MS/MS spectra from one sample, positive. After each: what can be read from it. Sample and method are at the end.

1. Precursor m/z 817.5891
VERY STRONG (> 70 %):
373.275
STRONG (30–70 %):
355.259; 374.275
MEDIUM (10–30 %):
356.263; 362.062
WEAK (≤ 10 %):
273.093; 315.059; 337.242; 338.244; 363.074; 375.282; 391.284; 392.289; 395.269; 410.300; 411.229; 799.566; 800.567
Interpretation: Ion formula probably C48H81O10+. Eluted at 16.4 min.

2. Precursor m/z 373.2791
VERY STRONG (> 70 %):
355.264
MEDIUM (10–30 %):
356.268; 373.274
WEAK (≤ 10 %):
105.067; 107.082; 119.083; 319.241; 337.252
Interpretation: Ion formula probably C24H37O3+. A better scan would help confirm this. Eluted at 16.5 min.
Peak formulas, by exact mass: 373.274 precursor | 355.264 C24H35O2+ (loss of H2O) | 337.252 C24H33O+ (loss of 2 H2O) | 319.241 C24H31+ (loss of 3 H2O)

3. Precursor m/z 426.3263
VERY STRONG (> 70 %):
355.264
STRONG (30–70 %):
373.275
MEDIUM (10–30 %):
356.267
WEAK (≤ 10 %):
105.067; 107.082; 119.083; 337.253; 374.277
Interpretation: Likely cholic acid, CC(CCC(=O)O)C1CCC2C3C(O)CC4CC(O)CCC4(C)C3CC(O)C12C or a close isomer (C24H40O5, [M+NH4]+). Eluted at 16.5 min.
Candidates for C24H40O5 [M+NH4]+, with the chance of each: cholic acid, CC(CCC(=O)O)C1CCC2C3C(O)CC4CC(O)CCC4(C)C3CC(O)C12C 0.27 | avicholic acid, CC(CCC(=O)O)C1C(O)CC2C3C(O)CC4CC(O)CCC4(C)C3CCC21C 0.09 | 1,3,12-Trihydroxycholan-24-oic acid, CC(CCC(=O)O)C1CCC2C3CCC4CC(O)CC(O)C4(C)C3CC(O)C12C 0.08 | Cygnocholic acid, CC(CCC(=O)O)C1CC(O)C2C3C(O)CC4CC(O)CCC4(C)C3CCC12C 0.06 | 1beta,3alpha,7alpha-Trihydroxy-5beta-cholan-24-oic Acid, CC(CCC(=O)O)C1CCC2C3C(O)CC4CC(O)CC(O)C4(C)C3CCC12C 0.06 | other 0.44
Peak formulas, by exact mass: 373.275 C24H37O3+ (loss of 2 H2O + NH3) | 355.264 C24H35O2+ (loss of H9NO3) | 337.253 C24H33O+ (loss of H11NO4)

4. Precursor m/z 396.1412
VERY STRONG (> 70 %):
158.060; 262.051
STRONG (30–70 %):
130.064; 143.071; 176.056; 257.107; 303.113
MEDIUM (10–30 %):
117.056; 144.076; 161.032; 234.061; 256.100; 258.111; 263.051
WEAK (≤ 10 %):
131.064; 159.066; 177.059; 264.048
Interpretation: Ranked ion formulas (unconfirmed): C17H22N3O8+ (94% of fragment height); C21H22N3O3S+ (93% of fragment height). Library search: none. Eluted at 16.9 min.

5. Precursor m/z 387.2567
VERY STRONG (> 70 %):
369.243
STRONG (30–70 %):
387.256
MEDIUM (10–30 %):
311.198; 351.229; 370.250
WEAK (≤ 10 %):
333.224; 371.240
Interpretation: Ion formula probably C24H35O4+. Eluted at 17.1 min.
Candidates for C24H34O4 [M+H]+, with the chance of each: 3,12-Dioxo-5beta-chol-14-en-24-oic Acid, CC(CCC(=O)O)C1CC=C2C3CCC4CC(=O)CCC4(C)C3CC(=O)C21C 0.10 | 12alpha-hydroxy-3-oxochola-4,6-dien-24-oate, CC(CCC(=O)O)C1CCC2C3C=CC4=CC(=O)CCC4(C)C3CC(O)C12C 0.09 | 1,7-Dioxo-5beta-chol-2-en-24-oic acid, CC(CCC(=O)O)C1CCC2C3C(=O)CC4CC=CC(=O)C4(C)C3CCC12C 0.08 | 3,12-Dioxochol-4-en-24-oic Acid, CC(CCC(=O)O)C1CCC2C3CCC4=CC(=O)CCC4(C)C3CC(=O)C12C 0.06 | other 0.67
Peak formulas, by exact mass: 387.256 precursor | 369.243 C24H33O3+ (loss of H2O) | 351.229 C24H31O2+ (loss of 2 H2O) | 333.224 C24H29O+ (loss of 3 H2O) | 311.198 C21H27O2+ (loss of C3H8O2)

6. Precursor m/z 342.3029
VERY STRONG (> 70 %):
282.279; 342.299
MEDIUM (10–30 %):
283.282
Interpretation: Ion C20H40NO3+, likely [M+H]+ of C20H39NO3; structure open. Eluted at 18.2 min.
Peak formulas, by exact mass: 342.299 precursor | 282.279 C18H36NO+ (loss of C2H4O2)

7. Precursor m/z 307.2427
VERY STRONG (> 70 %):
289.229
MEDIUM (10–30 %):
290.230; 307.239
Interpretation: Ion formula probably C16H36O3P+. Eluted at 18.3 min.

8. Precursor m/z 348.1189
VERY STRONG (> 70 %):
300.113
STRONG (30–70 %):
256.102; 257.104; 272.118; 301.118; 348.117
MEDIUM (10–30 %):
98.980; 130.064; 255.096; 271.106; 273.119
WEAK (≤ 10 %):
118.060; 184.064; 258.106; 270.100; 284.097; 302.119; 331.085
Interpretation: Neutral losses: CH4S to 300.113. No formula scored well. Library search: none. Eluted at 18.5 min.

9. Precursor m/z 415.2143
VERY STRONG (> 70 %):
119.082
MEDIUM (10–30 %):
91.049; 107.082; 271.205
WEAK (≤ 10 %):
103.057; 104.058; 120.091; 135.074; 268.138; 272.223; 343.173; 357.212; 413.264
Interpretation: Composition C24H31O6+; not identified further. Some main peaks are unassigned, so the spectrum may be mixed. Eluted at 19.5 min.

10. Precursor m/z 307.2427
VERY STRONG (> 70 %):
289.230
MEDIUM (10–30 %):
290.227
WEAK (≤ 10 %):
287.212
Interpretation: Ion formula probably C16H36O3P+. Eluted at 19.5 min.

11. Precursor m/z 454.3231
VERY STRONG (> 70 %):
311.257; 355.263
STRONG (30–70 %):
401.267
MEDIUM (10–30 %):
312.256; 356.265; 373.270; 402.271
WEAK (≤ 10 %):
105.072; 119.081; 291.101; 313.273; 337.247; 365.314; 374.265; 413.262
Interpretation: Ion formula probably C25H44NO6+. Likely class: Steroids and steroid derivatives. A better scan would help confirm this. Eluted at 19.6 min.
Peak formulas, by exact mass: 401.267 C25H37O4+ (loss of 2 H2O + NH3) | 355.263 C24H35O2+ (loss of CH9NO4) | 313.273 C19H37O3+ | 312.256 C18H34NO3+ | 311.257 C19H35O3+ | 105.072 C8H9+

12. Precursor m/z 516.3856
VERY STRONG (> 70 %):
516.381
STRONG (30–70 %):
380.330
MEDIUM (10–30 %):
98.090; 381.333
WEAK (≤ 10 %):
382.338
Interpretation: Ion formula probably C35H50NO2+. Likely class: Steroids and steroid derivatives. Eluted at 19.8 min.
Candidates for C35H49NO2 [M+H]+, with the chance of each: CC1CCC2C(C)C3C(CC4C5CC=C6CC(OC(=O)Cc7ccccc7)CCC6(C)C5CCC43C)N2C1 (in silico) 0.08 | CC1CCC2C(C)C3CCC4C(CC5C4CC=C4CC(OC(=O)Cc6ccccc6)CCC45C)C3CN2C1 (in silico) 0.06 | other 0.86
Peak formulas, by exact mass: 516.381 precursor | 380.330 C27H42N+

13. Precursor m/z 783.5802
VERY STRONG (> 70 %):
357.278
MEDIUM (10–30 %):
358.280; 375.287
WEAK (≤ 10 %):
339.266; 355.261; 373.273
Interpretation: [M+H]+ of C48H78O8; a weak lead is CC(CCC(=O)O)C1CCC2C3C(O)CC4CC(OC(=O)CCC(C)C5CCC6C7C(O)CC8CC(O)CCC8(C)C7CC(O)C56C)CCC4(C)C3CCC12C or something close to it. Eluted at 20.6 min.
Candidates for C48H78O8 [M+H]+, with the chance of each: CC(CCC(=O)O)C1CCC2C3C(O)CC4CC(OC(=O)CCC(C)C5CCC6C7C(O)CC8CC(O)CCC8(C)C7CC(O)C56C)CCC4(C)C3CCC12C 0.33 | CC(CCC(=O)OC1CCC2(C)C(C1)CC(O)C1C2CC(O)C2(C)C(C(C)CCC(=O)O)CCC12)C1CCC2C3CCC4CC(O)CCC4(C)C3CC(O)C12C 0.10 | CC(CCC(=O)OC1CCC2(C)C(C1)CC(O)C1C2CC(O)C2(C)C(C(C)CCC(=O)O)CCC12)C1CCC2C3C(O)CC4CC(O)CCC4(C)C3CCC12C 0.07 | other 0.50
Peak formulas, by exact mass: 375.287 C24H39O3+ | 373.273 C24H37O3+ | 357.278 C24H37O2+ | 355.261 C24H35O2+ | 339.266 C24H35O+

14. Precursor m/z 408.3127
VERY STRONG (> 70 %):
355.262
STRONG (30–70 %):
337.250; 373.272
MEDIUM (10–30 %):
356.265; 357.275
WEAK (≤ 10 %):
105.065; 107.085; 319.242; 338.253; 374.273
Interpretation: Ion C24H42NO4+, likely [M+NH4]+ of C24H38O4; structure open. Likely class: Steroids and steroid derivatives. Eluted at 20.6 min.
Candidates for C24H38O4 [M+NH4]+, with the chance of each: 3a,7k-chenodeoxy-cholic-acid, CC(CCC(=O)O)C1CCC2C3C(=O)CC4CC(O)CCC4(C)C3CCC12C 0.30 | 12alpha-hydroxy-3-oxo-5beta-cholan-24-oate, CC(CCC(=O)O)C1CCC2C3CCC4CC(=O)CCC4(C)C3CC(O)C12C 0.17 | CC(CCC(=O)O)C1CCC2C3CC(=O)C4CC(O)CCC4(C)C3CCC12C 0.05 | other 0.48
Peak formulas, by exact mass: 373.272 C24H37O3+ (loss of H2O + NH3) | 355.262 C24H35O2+ (loss of 2 H2O + NH3) | 337.250 C24H33O+ (loss of H9NO3) | 319.242 C24H31+ (loss of H11NO4) | 107.085 C8H11+

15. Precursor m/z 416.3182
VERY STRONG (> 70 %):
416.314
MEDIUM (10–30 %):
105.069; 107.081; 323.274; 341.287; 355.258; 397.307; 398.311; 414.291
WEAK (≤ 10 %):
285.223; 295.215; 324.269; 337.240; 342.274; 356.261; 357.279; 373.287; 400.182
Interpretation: Ion formula probably C26H42NO3+. Eluted at 20.6 min.

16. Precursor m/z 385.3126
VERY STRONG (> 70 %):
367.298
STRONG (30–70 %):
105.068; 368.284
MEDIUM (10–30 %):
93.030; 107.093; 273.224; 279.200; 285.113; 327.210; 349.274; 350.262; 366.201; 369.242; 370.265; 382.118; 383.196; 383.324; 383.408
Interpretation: Neutral losses: NH3 to 368.284, H2O to 367.298. No formula scored well. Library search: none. Eluted at 20.8 min.

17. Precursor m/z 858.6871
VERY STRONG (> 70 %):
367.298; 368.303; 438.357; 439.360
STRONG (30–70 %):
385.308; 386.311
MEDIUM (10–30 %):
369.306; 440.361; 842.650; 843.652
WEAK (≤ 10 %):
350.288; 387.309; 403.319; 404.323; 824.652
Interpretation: Ion C52H92NO8+, likely [2M+NH4]+ of C26H44O4; structure open. Likely class: Steroids and steroid derivatives. This ion alone may not settle the call. Eluted at 20.8 min.
Peak formulas, by exact mass: 842.650 C51H88NO8+ (loss of CH4) | 439.360 C30H47O2+ | 438.357 C26H48NO4+ | 403.319 C26H43O3+ | 385.308 C26H41O2+ | 367.298 C26H39O+

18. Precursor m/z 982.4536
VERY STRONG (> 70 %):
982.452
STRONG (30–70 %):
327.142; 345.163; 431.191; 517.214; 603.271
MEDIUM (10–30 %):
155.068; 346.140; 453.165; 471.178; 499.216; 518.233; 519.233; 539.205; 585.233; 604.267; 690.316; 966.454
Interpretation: Ion formula probably C44H72NO23+. This ion alone may not settle the call. Eluted at 21.1 min.
Peak formulas, by exact mass: 982.452 precursor | 690.316 C28H52NO18+ | 604.267 C27H42NO14+ | 603.271 C28H43O14+ | 585.233 C24H41O16+ | 431.191 C20H31O10+ | 345.163 C27H21+

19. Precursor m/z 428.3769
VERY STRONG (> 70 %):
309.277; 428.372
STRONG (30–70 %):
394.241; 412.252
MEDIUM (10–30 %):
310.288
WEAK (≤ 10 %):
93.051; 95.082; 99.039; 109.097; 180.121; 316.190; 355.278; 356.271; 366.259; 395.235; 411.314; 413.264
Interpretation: Ion formula probably C25H50NO4+. Eluted at 21.4 min.

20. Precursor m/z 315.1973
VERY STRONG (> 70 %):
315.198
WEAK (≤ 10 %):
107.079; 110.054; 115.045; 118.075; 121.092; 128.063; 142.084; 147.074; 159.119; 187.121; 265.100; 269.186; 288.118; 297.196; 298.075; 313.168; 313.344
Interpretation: Ion formula probably C20H27O3+. A better scan would help confirm this. Eluted at 22.0 min.

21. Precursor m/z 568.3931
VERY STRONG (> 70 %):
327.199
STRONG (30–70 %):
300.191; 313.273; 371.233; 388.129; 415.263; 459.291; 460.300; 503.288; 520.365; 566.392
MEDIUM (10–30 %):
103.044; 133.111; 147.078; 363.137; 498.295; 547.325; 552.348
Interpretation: No formula scored well. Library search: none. Eluted at 22.1 min.

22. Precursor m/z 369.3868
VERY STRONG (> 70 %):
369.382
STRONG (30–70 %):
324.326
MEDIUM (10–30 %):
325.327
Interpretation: Ion formula probably C23H49N2O+. A better scan would help confirm this. Eluted at 22.3 min.
Candidates for C23H48N2O [M+H]+, with the chance of each: Stearamidopropyl dimethylamine, CCCCCCCCCCCCCCCCCC(=O)NCCCN(C)C 0.24 | N-[3-(dimethylamino)propyl]-16-methylheptadecanamide, CC(C)CCCCCCCCCCCCCCC(=O)NCCCN(C)C 0.12 | other 0.64
Peak formulas, by exact mass: 369.382 precursor | 324.326 C21H42NO+ (loss of C2H7N)

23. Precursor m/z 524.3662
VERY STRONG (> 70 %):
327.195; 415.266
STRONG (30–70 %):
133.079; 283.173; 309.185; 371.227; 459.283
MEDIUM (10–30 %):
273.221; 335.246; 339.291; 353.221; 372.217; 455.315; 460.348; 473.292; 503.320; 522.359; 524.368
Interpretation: Neutral losses: CH2O2 + H2O to 460.348. No formula scored well. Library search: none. Eluted at 22.4 min.

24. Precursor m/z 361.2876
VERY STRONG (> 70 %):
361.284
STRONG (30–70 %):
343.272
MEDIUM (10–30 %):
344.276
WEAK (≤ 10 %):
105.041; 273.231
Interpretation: Ranked ion formulas (unconfirmed): C22H37N2O2+ (48% of fragment height). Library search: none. Eluted at 23.4 min.

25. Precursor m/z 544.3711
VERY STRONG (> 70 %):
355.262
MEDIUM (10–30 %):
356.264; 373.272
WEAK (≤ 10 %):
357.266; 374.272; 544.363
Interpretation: Ion C32H50NO6+, likely [M+NH4]+ of C32H46O6; structure open. Likely class: Steroids and steroid derivatives. Eluted at 23.8 min.
Peak formulas, by exact mass: 544.363 precursor | 374.272 C23H36NO3+ | 373.272 C24H37O3+ | 355.262 C24H35O2+

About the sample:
Organisms in the study include: Salinispora, Pseudomonas stutzeri, Pseudomonas plecoglossicida, Bacillus velezensis
Instrument: micrOTOF-Q II
Preparation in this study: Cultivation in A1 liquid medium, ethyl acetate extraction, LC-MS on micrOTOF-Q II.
Sample metadata: extract: ethyl acetate; material: culture extract; medium: A1 liquid medium
Title: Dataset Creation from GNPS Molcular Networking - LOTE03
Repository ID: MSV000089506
